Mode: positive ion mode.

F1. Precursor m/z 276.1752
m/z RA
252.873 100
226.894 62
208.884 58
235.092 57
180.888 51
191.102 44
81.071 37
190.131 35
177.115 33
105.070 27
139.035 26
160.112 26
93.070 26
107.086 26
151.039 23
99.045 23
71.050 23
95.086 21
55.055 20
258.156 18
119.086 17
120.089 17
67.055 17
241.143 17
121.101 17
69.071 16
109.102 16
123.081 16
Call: Tentative composition C20H22N+. A better scan would help confirm this. Eluted at 3.9 min.

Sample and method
Source given for the study: chemicals
Acquired on: Q Exactive Plus
This injection: material: carnitine; dose: 10 uM; setting: Glass surface; time: 10080 min
Title: Swabbing Project Massive Documents data
